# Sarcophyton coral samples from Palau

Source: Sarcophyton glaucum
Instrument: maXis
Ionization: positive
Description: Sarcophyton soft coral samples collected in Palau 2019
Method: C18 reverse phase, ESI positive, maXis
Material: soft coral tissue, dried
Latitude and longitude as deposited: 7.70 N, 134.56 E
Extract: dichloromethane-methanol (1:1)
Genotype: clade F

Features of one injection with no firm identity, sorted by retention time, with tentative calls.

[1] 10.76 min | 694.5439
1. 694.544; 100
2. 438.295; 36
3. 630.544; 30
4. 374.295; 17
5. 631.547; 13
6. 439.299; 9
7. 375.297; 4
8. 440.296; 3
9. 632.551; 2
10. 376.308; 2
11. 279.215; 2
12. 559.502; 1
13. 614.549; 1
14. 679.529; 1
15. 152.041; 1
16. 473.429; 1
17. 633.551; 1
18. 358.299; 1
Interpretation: Likely inorganic or metal-containing ion. This scan alone may not settle the call.

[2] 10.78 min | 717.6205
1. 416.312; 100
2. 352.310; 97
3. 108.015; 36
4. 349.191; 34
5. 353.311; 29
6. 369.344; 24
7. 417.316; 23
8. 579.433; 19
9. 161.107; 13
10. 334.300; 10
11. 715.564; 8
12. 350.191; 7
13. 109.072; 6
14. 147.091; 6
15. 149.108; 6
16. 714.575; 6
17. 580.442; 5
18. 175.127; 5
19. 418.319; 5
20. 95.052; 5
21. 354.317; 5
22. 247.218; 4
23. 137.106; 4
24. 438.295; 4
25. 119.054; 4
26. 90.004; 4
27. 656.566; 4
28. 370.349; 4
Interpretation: Fragments with one fitting formula: 161.107 C10H13N2+, 149.108 C9H13N2+, 147.091 C9H11N2+.

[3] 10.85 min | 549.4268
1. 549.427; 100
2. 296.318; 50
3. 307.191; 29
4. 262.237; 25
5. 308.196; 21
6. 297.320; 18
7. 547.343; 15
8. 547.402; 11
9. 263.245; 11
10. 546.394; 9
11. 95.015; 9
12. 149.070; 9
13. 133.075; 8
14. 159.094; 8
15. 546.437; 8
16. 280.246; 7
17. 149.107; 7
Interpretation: Fragments with one fitting formula: 149.107 C9H13N2+, 133.075 C8H9N2+.

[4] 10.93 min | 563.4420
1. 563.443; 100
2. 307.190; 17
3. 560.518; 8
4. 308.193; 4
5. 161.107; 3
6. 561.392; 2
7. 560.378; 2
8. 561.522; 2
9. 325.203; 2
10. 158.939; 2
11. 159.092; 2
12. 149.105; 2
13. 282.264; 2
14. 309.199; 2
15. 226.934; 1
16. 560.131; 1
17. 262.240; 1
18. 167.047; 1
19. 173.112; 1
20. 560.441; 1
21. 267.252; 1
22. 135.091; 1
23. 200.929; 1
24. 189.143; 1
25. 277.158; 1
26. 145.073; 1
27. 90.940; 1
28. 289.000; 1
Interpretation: Fragments with one fitting formula: 161.107 C10H13N2+, 159.092 C10H11N2+.

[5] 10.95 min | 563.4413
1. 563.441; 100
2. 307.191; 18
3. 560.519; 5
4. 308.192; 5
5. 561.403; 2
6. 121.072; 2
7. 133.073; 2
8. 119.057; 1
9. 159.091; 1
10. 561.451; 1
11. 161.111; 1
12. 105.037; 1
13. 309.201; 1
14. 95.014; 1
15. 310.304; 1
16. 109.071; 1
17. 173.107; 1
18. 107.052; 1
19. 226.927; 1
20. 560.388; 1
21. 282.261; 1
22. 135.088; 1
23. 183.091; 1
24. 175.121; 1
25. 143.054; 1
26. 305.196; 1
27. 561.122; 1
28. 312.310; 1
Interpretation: Fragments with one fitting formula: 173.107 C11H13N2+, 159.091 C10H11N2+.

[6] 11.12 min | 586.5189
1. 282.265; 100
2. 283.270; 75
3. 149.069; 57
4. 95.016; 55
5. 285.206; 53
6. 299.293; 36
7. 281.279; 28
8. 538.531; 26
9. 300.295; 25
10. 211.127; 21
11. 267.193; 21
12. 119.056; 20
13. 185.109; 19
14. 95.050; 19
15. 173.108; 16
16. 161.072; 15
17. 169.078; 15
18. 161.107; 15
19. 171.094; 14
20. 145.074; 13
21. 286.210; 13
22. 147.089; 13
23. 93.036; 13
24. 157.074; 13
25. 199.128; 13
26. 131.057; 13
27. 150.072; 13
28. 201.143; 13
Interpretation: Fragments with one fitting formula: 173.108 C11H13N2+.

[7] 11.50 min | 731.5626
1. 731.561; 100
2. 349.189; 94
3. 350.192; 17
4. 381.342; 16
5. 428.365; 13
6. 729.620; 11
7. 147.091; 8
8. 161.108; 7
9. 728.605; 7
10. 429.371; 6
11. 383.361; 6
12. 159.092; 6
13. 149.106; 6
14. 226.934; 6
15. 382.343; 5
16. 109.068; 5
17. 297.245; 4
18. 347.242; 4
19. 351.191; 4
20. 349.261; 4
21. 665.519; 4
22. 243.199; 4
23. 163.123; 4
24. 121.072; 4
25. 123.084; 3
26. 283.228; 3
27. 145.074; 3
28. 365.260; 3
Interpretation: Fragments with one fitting formula: 161.108 C10H13N2+, 159.092 C10H11N2+, 147.091 C9H11N2+.

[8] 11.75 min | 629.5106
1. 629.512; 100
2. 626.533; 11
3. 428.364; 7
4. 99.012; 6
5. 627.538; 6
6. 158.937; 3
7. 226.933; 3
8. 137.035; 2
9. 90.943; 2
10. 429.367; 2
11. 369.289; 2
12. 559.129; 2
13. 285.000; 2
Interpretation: Likely inorganic or metal-containing ion. This scan alone may not settle the call.

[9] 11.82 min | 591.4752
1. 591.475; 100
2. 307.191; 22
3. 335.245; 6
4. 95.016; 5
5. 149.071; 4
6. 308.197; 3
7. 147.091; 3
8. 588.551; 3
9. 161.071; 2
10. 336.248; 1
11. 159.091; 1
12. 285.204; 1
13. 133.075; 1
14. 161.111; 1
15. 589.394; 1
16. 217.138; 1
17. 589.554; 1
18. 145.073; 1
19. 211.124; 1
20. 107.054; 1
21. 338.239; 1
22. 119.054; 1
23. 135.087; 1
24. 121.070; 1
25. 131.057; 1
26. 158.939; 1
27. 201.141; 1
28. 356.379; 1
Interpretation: Fragments with one fitting formula: 159.091 C10H11N2+, 147.091 C9H11N2+. Ranked ion formulas (unconfirmed): C35H63N2O5+, score 0.14.

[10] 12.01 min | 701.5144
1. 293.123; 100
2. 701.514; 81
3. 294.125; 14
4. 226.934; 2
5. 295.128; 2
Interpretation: Ranked ion formulas (unconfirmed): C38H73N2O7S+, score 0.39.

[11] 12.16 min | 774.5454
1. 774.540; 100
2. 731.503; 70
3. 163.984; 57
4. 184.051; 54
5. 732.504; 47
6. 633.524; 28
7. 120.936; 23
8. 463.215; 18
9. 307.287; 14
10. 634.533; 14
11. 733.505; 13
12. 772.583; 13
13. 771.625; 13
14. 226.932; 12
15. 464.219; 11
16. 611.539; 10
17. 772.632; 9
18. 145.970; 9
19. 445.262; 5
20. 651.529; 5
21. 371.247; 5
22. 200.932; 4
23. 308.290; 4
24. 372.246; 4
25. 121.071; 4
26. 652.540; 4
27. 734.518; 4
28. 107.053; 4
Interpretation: Ion formula probably C43H78NNaO7P+. This ion alone may not settle the call.
Peak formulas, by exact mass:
774.540 C43H78NNaO7P+ precursor
732.504 C41H74NaO7P+•
634.533 C39H73NO3P+
464.219 C22H36NNaO6P+
184.051 C12H8O2+•

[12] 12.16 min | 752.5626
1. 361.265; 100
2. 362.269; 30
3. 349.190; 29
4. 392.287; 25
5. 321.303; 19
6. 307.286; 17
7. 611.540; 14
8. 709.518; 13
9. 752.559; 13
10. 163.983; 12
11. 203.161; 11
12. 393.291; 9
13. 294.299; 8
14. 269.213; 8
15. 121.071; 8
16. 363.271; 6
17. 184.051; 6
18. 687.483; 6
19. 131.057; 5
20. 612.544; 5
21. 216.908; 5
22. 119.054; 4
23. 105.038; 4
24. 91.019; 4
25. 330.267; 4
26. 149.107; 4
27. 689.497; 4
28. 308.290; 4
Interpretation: Ion formula probably C43H79NO7P+. This scan alone may not settle the call.
Peak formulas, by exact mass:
752.559 C43H79NO7P+ precursor
709.518 C41H74O7P+
611.540 C41H71O3+

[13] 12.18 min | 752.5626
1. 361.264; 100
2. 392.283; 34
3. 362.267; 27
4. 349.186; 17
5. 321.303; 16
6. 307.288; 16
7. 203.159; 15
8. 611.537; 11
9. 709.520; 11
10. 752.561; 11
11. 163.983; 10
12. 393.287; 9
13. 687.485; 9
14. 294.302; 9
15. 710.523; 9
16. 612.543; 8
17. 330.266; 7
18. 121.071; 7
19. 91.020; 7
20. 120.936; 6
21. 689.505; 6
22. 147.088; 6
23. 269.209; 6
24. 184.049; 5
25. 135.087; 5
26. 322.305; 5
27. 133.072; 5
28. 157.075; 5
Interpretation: Ion formula probably C43H79NO7P+. This scan alone may not settle the call.

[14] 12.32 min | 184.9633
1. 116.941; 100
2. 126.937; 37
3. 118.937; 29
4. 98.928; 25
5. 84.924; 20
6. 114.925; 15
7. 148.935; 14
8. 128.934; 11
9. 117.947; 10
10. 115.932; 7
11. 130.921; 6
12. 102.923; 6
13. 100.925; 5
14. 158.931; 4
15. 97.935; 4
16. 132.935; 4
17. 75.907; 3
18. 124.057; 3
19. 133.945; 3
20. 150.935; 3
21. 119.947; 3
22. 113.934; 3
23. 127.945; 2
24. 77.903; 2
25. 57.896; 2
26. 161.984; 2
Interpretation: Likely inorganic or metal-containing ion.

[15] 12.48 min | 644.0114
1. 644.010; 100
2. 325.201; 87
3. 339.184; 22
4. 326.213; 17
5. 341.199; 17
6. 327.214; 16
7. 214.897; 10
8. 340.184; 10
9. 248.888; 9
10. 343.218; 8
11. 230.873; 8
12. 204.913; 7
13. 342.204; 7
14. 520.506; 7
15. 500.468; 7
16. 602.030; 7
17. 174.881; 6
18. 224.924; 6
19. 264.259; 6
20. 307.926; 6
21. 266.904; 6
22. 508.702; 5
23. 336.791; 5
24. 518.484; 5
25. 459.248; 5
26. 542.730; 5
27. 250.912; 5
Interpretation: Likely inorganic or metal-containing ion. This scan alone may not settle the call.
